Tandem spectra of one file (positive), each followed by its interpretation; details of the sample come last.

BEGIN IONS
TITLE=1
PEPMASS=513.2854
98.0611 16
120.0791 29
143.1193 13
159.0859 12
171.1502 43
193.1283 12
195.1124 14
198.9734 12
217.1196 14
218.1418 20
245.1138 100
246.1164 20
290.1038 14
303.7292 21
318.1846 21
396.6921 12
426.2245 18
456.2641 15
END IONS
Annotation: Fragments with one fitting formula: 171.1502 C9H19N2O+, 98.0611 C5H8NO+. Retention 11.3 min.

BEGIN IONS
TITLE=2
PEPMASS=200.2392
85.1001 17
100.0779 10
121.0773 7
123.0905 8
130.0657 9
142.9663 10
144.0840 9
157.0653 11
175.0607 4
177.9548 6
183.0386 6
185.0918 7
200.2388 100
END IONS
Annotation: Tentative composition C13H30N+. A better scan would help confirm this. Retention 10.0 min.

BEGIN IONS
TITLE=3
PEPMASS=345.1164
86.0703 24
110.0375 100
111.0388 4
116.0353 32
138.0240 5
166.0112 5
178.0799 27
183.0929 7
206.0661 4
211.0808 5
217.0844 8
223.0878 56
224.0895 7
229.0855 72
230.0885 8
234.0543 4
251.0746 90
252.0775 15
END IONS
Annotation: Fragments with one fitting formula: 116.0353 C4H6NO3+, 86.0703 C3H8N3+. Retention 2.7 min.

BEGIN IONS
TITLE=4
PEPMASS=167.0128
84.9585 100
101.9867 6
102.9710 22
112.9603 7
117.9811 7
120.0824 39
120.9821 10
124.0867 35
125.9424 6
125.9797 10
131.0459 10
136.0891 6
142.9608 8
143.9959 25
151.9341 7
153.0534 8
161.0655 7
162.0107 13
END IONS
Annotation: Probably not a sample metabolite as such: calcium adduct ion, CaC5H7N2O2+. A better scan would help confirm this. Retention 12.8 min.

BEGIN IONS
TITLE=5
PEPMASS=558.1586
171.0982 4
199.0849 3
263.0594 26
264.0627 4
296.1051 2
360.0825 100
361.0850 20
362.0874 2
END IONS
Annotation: Formula candidates: C25H29NNaO12+ (97% of fragment height). Retention 2.7 min.

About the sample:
Organism: Escherichia coli
Instrument: maXis 4G
Preparation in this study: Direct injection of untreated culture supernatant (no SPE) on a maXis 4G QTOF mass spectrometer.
Method: direct injection, maXis 4G
Setting: American Gut bloom isolates
Material: culture supernatant
Extract: untreated, no SPE
Dataset: AMG Bloom Attack untreated supernatant
Tags: bloom, bacteria, cultures
